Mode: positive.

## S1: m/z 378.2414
m/z = 69.0707, height = 29
m/z = 70.0654, height = 113, ann = C4H8N+
m/z = 72.0810, height = 421, ann = C4H10N+
m/z = 74.0608, height = 29
m/z = 81.0706, height = 38
m/z = 84.0815, height = 30
m/z = 86.0964, height = 999, ann = C5H12N+
m/z = 87.0996, height = 50
m/z = 95.0864, height = 26
m/z = 120.0808, height = 368, ann = C8H10N+
m/z = 121.0847, height = 41
m/z = 123.1183, height = 38
m/z = 126.0221, height = 68
m/z = 136.0773, height = 30
m/z = 143.0960, height = 30
m/z = 166.0862, height = 65, ann = C9H12NO2+
m/z = 176.1097, height = 31
m/z = 185.1649, height = 605, ann = C10H21N2O+
m/z = 186.1690, height = 69
m/z = 187.1441, height = 121, ann = C9H19N2O2+
m/z = 213.1597, height = 189, ann = C11H21N2O2+
m/z = 219.1517, height = 50
m/z = 233.1653, height = 114, ann = C14H21N2O+
m/z = 235.1514, height = 28
m/z = 272.1524, height = 35
m/z = 279.1740, height = 37
m/z = 281.1532, height = 69, ann = C19H21O2+ (CH11N3O2 lost)
m/z = 327.1642, height = 36
Annotation?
Tentatively Val-Ile-Phe, CCC(C)C(NC(=O)C(N)C(C)C)C(=O)NC(Cc1ccccc1)C(=O)O or a related isomer (C20H31N3O4, [M+H]+). Class: Polypeptides. Eluted at 2.6 min.
Possible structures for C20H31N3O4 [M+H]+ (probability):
  Val-Leu-Phe, CC(C)CC(NC(=O)C(N)C(C)C)C(=O)NC(Cc1ccccc1)C(=O)O: 0.19
  Val-Ile-Phe, CCC(C)C(NC(=O)C(N)C(C)C)C(=O)NC(Cc1ccccc1)C(=O)O: 0.08
  something else: 0.73

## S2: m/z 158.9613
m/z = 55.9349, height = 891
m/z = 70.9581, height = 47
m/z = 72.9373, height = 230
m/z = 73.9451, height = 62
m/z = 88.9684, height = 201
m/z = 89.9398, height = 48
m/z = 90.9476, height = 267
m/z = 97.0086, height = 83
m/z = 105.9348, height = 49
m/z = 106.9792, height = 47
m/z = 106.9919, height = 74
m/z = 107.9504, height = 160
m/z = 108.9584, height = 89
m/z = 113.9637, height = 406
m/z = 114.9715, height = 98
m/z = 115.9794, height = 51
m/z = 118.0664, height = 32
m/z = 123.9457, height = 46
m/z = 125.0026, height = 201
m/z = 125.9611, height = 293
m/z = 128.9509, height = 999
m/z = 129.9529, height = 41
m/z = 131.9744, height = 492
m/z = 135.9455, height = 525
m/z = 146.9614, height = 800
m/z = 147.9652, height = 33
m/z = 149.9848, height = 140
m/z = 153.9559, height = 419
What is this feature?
Likely inorganic or metal-containing ion. Eluted at 2.5 min.

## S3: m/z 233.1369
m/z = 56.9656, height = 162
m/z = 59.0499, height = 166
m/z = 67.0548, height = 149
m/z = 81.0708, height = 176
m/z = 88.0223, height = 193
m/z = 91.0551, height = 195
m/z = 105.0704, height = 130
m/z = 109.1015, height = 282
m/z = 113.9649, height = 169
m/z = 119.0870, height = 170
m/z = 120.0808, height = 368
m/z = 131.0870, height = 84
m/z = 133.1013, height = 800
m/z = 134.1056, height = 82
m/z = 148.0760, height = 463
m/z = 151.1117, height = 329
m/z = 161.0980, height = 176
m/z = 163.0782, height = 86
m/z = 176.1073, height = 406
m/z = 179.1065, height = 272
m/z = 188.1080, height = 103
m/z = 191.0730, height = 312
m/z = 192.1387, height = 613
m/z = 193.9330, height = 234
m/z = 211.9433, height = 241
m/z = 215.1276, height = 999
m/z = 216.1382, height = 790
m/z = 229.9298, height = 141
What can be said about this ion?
Losses from the precursor: H2O to 215.1276, 3 H2O to 179.1065. By mass alone: 133.1013 C10H13+, 120.0808 C8H10N+, 109.1015 C8H13+, 105.0704 C8H9+, 91.0551 C7H7+, 81.0708 C6H9+, 67.0548 C5H7+. Eluted at 2.6 min.

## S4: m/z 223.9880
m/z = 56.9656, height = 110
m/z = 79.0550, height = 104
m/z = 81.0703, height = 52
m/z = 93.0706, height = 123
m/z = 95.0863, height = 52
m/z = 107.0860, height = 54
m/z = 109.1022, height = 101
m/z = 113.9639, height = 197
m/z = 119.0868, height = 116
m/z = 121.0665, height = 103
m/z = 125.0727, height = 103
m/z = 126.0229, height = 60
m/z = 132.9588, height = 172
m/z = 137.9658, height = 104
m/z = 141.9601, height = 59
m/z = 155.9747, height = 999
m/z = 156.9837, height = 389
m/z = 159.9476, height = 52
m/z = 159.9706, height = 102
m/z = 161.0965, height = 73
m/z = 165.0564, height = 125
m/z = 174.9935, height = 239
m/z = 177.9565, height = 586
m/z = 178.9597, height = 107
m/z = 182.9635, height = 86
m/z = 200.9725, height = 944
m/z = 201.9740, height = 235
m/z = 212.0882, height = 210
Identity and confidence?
Likely inorganic or metal-containing ion. Eluted at 2.6 min.

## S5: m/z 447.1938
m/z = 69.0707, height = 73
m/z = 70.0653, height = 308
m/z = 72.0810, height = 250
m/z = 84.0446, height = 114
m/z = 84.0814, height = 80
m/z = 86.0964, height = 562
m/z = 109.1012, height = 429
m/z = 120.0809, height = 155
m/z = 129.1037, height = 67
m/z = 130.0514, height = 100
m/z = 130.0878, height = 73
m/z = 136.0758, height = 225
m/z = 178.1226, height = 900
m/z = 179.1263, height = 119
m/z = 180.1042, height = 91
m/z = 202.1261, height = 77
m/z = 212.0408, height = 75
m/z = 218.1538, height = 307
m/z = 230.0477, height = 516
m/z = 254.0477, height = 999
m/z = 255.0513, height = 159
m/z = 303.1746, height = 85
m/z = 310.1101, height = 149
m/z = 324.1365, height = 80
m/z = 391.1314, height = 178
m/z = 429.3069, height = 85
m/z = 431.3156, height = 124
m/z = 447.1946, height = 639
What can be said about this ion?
Losses from the precursor: C4H8 to 391.1314. By mass alone: 120.0809 C8H10N+, 109.1012 C8H13+, 86.0964 C5H12N+, 84.0814 C5H10N+, 84.0446 C4H6NO+, 72.0810 C4H10N+, 70.0653 C4H8N+, 69.0707 C5H9+. Eluted at 2.6 min.

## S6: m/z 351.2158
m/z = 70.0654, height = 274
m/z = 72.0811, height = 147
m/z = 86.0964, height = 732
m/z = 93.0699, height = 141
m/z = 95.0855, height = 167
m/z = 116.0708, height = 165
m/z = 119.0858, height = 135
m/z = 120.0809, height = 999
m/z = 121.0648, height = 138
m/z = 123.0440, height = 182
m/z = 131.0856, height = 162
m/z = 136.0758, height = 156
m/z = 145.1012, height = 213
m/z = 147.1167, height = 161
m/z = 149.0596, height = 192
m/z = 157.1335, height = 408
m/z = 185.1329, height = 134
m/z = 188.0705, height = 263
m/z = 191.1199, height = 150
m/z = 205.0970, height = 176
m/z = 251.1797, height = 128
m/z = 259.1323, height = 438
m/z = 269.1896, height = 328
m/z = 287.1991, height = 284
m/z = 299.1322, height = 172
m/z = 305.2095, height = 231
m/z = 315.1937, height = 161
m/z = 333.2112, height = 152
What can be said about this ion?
Losses from the precursor: 2 H2O to 315.1937, CH2O2 to 305.2095, CH2O2 + H2O to 287.1991. By mass alone: 147.1167 C11H15+, 145.1012 C11H13+, 131.0856 C10H11+, 120.0809 C8H10N+, 119.0858 C9H11+, 116.0708 C5H10NO2+, 95.0855 C7H11+, 93.0699 C7H9+, 86.0964 C5H12N+, 72.0811 C4H10N+, 70.0654 C4H8N+. Eluted at 2.6 min.

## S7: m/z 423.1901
m/z = 55.0550, height = 35
m/z = 60.0450, height = 42, ann = C2H6NO+
m/z = 70.0654, height = 342, ann = C4H8N+
m/z = 72.0810, height = 465, ann = C4H10N+
m/z = 74.0607, height = 42, ann = C3H8NO+
m/z = 84.0449, height = 42, ann = C4H6NO+
m/z = 84.0814, height = 122, ann = C5H10N+
m/z = 86.0965, height = 902, ann = C5H12N+
m/z = 110.0726, height = 88
m/z = 116.0717, height = 75
m/z = 120.0808, height = 395, ann = C8H10N+
m/z = 121.0851, height = 39
m/z = 126.0234, height = 51
m/z = 129.1034, height = 88
m/z = 136.0773, height = 109
m/z = 143.1191, height = 42
m/z = 147.1157, height = 37
m/z = 159.0938, height = 105
m/z = 166.0876, height = 39
m/z = 167.0717, height = 45
m/z = 173.1310, height = 36
m/z = 184.0764, height = 42, ann = C12H10NO+
m/z = 201.1255, height = 40, ann = C12H18NaO+
m/z = 271.1468, height = 37
m/z = 289.1814, height = 39, ann = C18H25O3+
m/z = 310.1776, height = 42, ann = C18H25NNaO2+
m/z = 311.1304, height = 88
m/z = 423.1902, height = 999, ann = C22H28N2NaO5+ precursor
Which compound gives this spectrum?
C22H28N2NaO5+; most likely C22H28N2O5 as [M+Na]+. No structure assigned. This ion alone may not settle the call. Eluted at 2.6 min.

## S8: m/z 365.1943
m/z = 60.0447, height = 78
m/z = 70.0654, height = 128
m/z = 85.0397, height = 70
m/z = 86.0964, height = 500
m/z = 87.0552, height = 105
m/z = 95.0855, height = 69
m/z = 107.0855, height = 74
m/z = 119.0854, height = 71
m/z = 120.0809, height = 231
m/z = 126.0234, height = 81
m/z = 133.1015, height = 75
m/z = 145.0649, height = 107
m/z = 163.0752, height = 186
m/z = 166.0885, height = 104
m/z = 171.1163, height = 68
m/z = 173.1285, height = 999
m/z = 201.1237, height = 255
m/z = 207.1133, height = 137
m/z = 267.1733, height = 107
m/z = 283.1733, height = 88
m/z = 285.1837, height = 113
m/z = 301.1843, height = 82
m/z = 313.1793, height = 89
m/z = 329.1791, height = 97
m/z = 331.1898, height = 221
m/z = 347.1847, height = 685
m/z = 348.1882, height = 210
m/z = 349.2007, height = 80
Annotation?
Losses from the precursor: H2O to 347.1847. By mass alone: 171.1163 C13H15+, 133.1015 C10H13+, 120.0809 C8H10N+, 119.0854 C9H11+, 107.0855 C8H11+, 95.0855 C7H11+, 87.0552 C3H7N2O+, 86.0964 C5H12N+, 85.0397 C3H5N2O+, 70.0654 C4H8N+, 60.0447 C2H6NO+. Eluted at 2.6 min.

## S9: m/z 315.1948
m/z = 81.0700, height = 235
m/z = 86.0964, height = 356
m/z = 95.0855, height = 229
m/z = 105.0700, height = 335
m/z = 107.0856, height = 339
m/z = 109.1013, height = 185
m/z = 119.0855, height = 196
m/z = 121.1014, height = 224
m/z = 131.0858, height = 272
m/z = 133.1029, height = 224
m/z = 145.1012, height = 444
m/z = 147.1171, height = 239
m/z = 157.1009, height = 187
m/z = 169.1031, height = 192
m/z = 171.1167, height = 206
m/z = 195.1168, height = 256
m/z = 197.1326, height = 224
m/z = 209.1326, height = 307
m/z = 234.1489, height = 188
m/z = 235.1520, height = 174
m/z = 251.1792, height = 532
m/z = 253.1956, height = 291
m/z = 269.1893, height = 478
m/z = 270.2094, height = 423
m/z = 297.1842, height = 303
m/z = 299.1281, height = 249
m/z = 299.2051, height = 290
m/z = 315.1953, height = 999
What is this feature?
Losses from the precursor: H2O to 297.1842, CH2O2 to 269.1893, CH2O2 + H2O to 251.1792. By mass alone: 171.1167 C13H15+, 157.1009 C12H13+, 147.1171 C11H15+, 145.1012 C11H13+, 131.0858 C10H11+, 121.1014 C9H13+, 119.0855 C9H11+, 109.1013 C8H13+, 107.0856 C8H11+, 105.0700 C8H9+, 95.0855 C7H11+, 86.0964 C5H12N+, 81.0700 C6H9+. Eluted at 2.6 min.

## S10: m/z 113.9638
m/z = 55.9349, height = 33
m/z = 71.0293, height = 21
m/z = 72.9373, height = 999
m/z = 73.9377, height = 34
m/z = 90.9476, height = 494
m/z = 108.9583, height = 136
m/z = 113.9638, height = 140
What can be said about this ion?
Probably not a sample metabolite as such: iron adduct ion, FeC2H4NO+. Eluted at 2.5 min.

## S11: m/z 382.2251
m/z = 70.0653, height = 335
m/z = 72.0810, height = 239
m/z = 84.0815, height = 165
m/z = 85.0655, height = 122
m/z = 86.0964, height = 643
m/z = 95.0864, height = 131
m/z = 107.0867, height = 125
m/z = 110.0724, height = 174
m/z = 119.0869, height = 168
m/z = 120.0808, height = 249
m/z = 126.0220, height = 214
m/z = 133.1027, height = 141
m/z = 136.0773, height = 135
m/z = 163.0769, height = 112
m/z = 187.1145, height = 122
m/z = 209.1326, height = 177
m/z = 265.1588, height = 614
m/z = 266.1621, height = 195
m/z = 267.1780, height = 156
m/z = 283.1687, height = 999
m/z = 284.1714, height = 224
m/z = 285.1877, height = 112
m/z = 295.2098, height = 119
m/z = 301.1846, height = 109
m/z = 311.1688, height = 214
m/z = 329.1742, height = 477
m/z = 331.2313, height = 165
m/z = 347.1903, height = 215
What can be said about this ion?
By mass alone: 120.0808 C8H10N+, 95.0864 C7H11+, 86.0964 C5H12N+, 85.0655 C5H9O+, 84.0815 C5H10N+, 72.0810 C4H10N+, 70.0653 C4H8N+. Eluted at 2.5 min.

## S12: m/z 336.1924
m/z = 69.0706, height = 86, ann = C5H9+
m/z = 70.0653, height = 189, ann = C4H8N+
m/z = 72.0816, height = 121, ann = C4H10N+
m/z = 75.0561, height = 115, ann = C2H7N2O+
m/z = 81.0707, height = 98, ann = C6H9+
m/z = 83.0499, height = 90, ann = C5H7O+
m/z = 84.0817, height = 86, ann = C5H10N+
m/z = 86.0964, height = 730, ann = C5H12N+
m/z = 107.0868, height = 80
m/z = 119.0870, height = 115
m/z = 120.0809, height = 953, ann = C8H10N+
m/z = 121.0855, height = 105
m/z = 124.0760, height = 155, ann = C7H10NO+
m/z = 126.0221, height = 163
m/z = 132.1037, height = 114
m/z = 143.1180, height = 999, ann = C7H15N2O+
m/z = 144.1232, height = 87
m/z = 147.1184, height = 100
m/z = 165.1298, height = 83
m/z = 166.0861, height = 286, ann = C9H12NO2+
m/z = 171.1156, height = 234
m/z = 177.1024, height = 385, ann = C10H13N2O+
m/z = 196.0974, height = 131, ann = C10H14NO3+
m/z = 205.1004, height = 117, ann = C16H13+
m/z = 214.1071, height = 142, ann = C10H16NO4+
m/z = 271.2086, height = 93
m/z = 301.1835, height = 100
m/z = 320.2263, height = 78
Best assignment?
Tentatively Gly-Leu-Phe, CC(C)CC(NC(=O)CN)C(=O)NC(Cc1ccccc1)C(=O)O or a related isomer (C17H25N3O4, [M+H]+). Eluted at 2.5 min.
Possible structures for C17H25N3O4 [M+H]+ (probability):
  Gly-Leu-Phe, CC(C)CC(NC(=O)CN)C(=O)NC(Cc1ccccc1)C(=O)O: 0.29
  Gly-Phe-Leu, CC(C)CC(NC(=O)C(Cc1ccccc1)NC(=O)CN)C(=O)O: 0.05
  Gly-Phe-Ile, CCC(C)C(NC(=O)C(Cc1ccccc1)NC(=O)CN)C(=O)O: 0.05
  Gly-Ile-Phe, CCC(C)C(NC(=O)CN)C(=O)NC(Cc1ccccc1)C(=O)O: 0.05
  something else: 0.56

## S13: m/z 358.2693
m/z = 69.0706, height = 23
m/z = 70.0654, height = 49, ann = C4H8N+
m/z = 72.0810, height = 47, ann = C4H10N+
m/z = 84.0815, height = 21
m/z = 86.0964, height = 999, ann = C5H12N+
m/z = 87.1006, height = 58
m/z = 110.0714, height = 46, ann = C5H8N3+
m/z = 120.0822, height = 27
m/z = 126.0221, height = 34
m/z = 132.1035, height = 28
m/z = 137.0599, height = 59, ann = C8H9O2+
m/z = 163.0775, height = 21
m/z = 175.0777, height = 26
m/z = 189.1299, height = 23
m/z = 199.1807, height = 440, ann = C11H23N2O+
m/z = 200.1844, height = 65
m/z = 227.1753, height = 173, ann = C12H23N2O2+
m/z = 228.1792, height = 30
m/z = 245.1855, height = 51, ann = C12H25N2O3+
m/z = 269.1935, height = 29
m/z = 287.2041, height = 23
m/z = 342.1372, height = 31
Which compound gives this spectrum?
C18H36N3O4+; most likely C18H35N3O4 as [M+H]+. No structure assigned. Eluted at 2.6 min.
Possible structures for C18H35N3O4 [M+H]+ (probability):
  Leu-leu-leu, CC(C)CC(N)C(=O)NC(CC(C)C)C(=O)NC(CC(C)C)C(=O)O: 0.15
  Ile-Ile-Ile, CCC(C)C(N)C(=O)NC(C(=O)NC(C(=O)O)C(C)CC)C(C)CC: 0.04
  something else: 0.81

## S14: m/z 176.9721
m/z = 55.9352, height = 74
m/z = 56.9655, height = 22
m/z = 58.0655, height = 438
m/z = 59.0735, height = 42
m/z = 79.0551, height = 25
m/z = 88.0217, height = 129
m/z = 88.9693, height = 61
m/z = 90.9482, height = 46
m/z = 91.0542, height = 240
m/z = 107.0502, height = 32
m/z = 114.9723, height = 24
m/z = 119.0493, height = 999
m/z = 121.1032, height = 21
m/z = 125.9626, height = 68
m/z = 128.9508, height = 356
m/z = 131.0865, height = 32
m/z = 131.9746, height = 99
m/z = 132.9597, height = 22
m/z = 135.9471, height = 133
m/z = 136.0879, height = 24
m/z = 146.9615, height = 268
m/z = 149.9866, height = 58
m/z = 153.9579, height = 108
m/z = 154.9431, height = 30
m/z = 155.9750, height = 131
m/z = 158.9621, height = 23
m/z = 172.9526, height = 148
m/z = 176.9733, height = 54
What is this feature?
Likely inorganic or metal-containing ion. Eluted at 2.6 min.

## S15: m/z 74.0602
m/z = 55.0550, height = 14
m/z = 56.0499, height = 497, ann = C3H6N+ (H2O lost)
m/z = 56.9655, height = 21
m/z = 57.0339, height = 254, ann = C3H5O+ (NH3 lost)
m/z = 58.0296, height = 71, ann = C2H4NO+ (CH4 lost)
m/z = 58.9987, height = 11
m/z = 59.5220, height = 68
m/z = 60.0223, height = 13
m/z = 60.5206, height = 12
m/z = 61.4623, height = 10
m/z = 68.5272, height = 48
m/z = 71.0293, height = 85
m/z = 74.0602, height = 999, ann = C3H8NO+ precursor
What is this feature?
C3H8NO+; most likely C3H7NO as [M+H]+. No structure assigned. Eluted at 2.6 min.
Possible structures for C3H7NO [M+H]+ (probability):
  Aminoacetone, CC(=O)CN: 0.27
  Propanamide, CCC(N)=O: 0.04
  3-Aminopropanal, NCCC=O: 0.03
  something else: 0.66

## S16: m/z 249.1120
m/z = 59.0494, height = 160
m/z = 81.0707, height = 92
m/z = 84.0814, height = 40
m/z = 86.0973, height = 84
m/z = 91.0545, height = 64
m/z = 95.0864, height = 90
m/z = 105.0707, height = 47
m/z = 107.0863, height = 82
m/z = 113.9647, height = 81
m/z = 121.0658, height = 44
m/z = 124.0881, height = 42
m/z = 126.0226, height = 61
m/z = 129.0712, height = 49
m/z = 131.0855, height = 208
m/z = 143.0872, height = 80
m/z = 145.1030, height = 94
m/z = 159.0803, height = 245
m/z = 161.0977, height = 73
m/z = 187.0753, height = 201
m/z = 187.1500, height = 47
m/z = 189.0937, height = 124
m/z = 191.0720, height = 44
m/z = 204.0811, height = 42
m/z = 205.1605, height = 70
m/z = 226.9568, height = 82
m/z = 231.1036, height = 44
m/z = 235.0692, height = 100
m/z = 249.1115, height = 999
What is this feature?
By mass alone: 131.0855 C10H11+, 121.0658 C8H9O+, 107.0863 C8H11+, 105.0707 C8H9+, 95.0864 C7H11+, 91.0545 C7H7+, 86.0973 C5H12N+, 84.0814 C5H10N+, 81.0707 C6H9+, 59.0494 C3H7O+. Eluted at 2.6 min.

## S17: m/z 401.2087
m/z = 70.0654, height = 303, ann = C4H8N+
m/z = 72.0810, height = 999, ann = C4H10N+
m/z = 84.0816, height = 88, ann = C5H10N+
m/z = 86.0965, height = 868, ann = C5H12N+
m/z = 107.0492, height = 194, ann = C7H7O+
m/z = 120.0809, height = 113, ann = C8H10N+
m/z = 123.0455, height = 122
m/z = 126.0232, height = 67
m/z = 129.1026, height = 120, ann = C6H13N2O+
m/z = 143.1178, height = 100, ann = C7H15N2O+
m/z = 149.0613, height = 74
m/z = 165.0546, height = 125, ann = C9H9O3+
m/z = 171.1161, height = 88, ann = C13H15+
m/z = 171.1493, height = 169, ann = C9H19N2O+
m/z = 188.0707, height = 182, ann = C11H10NO2+
m/z = 199.1476, height = 98, ann = C15H19+
m/z = 205.0978, height = 99, ann = C11H13N2O2+
m/z = 220.1333, height = 680, ann = C13H18NO2+
m/z = 221.1397, height = 94
m/z = 236.1281, height = 569, ann = C13H18NO3+
m/z = 237.1353, height = 136, ann = C13H19NO3+•
m/z = 237.1632, height = 402, ann = C18H21+
m/z = 238.1663, height = 88
m/z = 245.1897, height = 72, ann = C17H25O+
m/z = 253.1546, height = 432, ann = C13H21N2O3+
m/z = 254.1613, height = 89
m/z = 379.0944, height = 111
m/z = 401.2087, height = 433, ann = C22H29N2O5+ precursor
Which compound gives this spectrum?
C22H29N2O5+; most likely C22H28N2O5 as [M+H]+. No structure assigned. Eluted at 2.6 min.
Possible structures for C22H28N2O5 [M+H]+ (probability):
  O=C(CCc1ccc(O)cc1)NCCCCNC(=O)CCc1ccc(O)c(O)c1 (in silico): 0.22
  something else: 0.78

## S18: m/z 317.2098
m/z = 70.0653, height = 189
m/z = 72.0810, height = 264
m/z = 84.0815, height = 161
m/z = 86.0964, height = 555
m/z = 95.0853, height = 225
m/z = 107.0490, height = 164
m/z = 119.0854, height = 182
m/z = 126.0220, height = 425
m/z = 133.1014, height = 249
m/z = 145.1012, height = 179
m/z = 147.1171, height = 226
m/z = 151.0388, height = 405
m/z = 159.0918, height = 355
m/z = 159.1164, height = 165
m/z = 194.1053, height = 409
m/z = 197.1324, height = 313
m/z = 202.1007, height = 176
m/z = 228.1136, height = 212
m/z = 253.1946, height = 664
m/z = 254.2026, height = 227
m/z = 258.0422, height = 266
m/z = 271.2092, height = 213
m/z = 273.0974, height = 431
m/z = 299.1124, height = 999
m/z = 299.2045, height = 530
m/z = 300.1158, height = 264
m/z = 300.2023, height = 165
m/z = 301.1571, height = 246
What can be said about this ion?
Losses from the precursor: CH2O2 + H2O to 253.1946. By mass alone: 159.1164 C12H15+, 147.1171 C11H15+, 145.1012 C11H13+, 133.1014 C10H13+, 119.0854 C9H11+, 95.0853 C7H11+, 86.0964 C5H12N+, 84.0815 C5H10N+, 72.0810 C4H10N+, 70.0653 C4H8N+. Eluted at 2.5 min.

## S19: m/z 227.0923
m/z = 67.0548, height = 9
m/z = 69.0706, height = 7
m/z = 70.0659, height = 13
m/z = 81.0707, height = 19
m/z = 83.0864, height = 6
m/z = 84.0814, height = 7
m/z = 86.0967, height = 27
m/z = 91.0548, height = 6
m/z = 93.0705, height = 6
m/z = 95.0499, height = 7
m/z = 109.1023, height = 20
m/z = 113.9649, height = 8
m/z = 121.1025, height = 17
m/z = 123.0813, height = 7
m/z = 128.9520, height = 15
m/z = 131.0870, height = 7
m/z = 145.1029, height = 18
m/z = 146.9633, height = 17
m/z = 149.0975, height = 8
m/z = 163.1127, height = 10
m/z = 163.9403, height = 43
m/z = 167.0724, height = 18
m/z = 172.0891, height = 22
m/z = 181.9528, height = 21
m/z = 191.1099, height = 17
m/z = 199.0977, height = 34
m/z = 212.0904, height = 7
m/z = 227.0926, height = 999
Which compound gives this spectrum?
Losses from the precursor: CO to 199.0977, C2H4O2 to 167.0724, C5H8O4 to 95.0499. By mass alone: 123.0813 C8H11O+, 95.0499 C6H7O+, 93.0705 C7H9+, 91.0548 C7H7+, 84.0814 C5H10N+, 83.0864 C6H11+, 81.0707 C6H9+, 70.0659 C4H8N+, 69.0706 C5H9+, 67.0548 C5H7+. Eluted at 2.6 min.

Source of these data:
Sample origin: Mus musculus
MS platform: Q-Exactive
Preparation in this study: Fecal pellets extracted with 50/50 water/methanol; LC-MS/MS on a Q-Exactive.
Material: feces
Treatment: intermittent hypoxia (IHH)
Genotype: LDLR knockout
Dose: 8 weeks
Medium: high-fat diet
Time: collection 9
Latitude and longitude as deposited: 32.84 N, 117.26 W
Extract: 50/50 water/methanol
Setting: In chamber
Cage: 1
Dataset: Mouse Fecal Metabolites
